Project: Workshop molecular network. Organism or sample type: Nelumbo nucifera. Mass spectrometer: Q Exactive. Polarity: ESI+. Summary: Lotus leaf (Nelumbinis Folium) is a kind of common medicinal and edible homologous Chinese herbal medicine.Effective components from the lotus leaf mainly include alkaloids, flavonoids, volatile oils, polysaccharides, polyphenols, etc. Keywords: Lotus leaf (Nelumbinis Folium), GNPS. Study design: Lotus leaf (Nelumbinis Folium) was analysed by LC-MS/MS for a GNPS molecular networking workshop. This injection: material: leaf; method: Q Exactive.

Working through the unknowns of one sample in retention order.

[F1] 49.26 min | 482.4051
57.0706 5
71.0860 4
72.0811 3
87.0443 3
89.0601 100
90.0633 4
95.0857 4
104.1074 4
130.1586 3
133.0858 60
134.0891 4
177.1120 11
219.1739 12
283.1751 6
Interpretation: Likely formula C25H52O7 ([M+NH4]+, ion C25H56NO7+). Confidence 0.90.
Peak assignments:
57.0706 = C4H9+
71.0860 = C5H11+
95.0857 = C7H11+
219.1739 = C15H23O+
283.1751 = C12H27O7+
Candidates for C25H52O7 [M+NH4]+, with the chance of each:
0.21 CCCCCCCCCCCCCOCCOCCOCCOCCOCCOCCO
0.12 CCCCCCCCCCCC(C)OCCOCCOCCOCCOCCOCCO (in silico)
0.03 CC(C)CCCCCCCCCCOCCOCCOCCOCCOCCOCCO
0.64 none of these

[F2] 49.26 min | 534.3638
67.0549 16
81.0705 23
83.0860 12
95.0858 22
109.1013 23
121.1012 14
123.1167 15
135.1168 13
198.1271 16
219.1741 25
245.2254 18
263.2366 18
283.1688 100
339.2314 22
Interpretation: Candidate ion formulas, none certain: C27H52NO9+ 0.58. Under C27H52NO9+: peaks explained: 283.1688 C19H23O2+, 263.2366 C18H31O+, 219.1741 C15H23O+, 198.1271 C14H16N+, 135.1168 C10H15+, 123.1167 C9H15+, 121.1012 C9H13+, 109.1013 C8H13+, 95.0858 C7H11+, 83.0860 C6H11+, 81.0705 C6H9+, 67.0549 C5H7+.

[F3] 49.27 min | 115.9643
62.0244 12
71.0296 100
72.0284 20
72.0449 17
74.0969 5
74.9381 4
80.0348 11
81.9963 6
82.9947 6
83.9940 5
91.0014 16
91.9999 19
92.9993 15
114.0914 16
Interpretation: Unassigned.
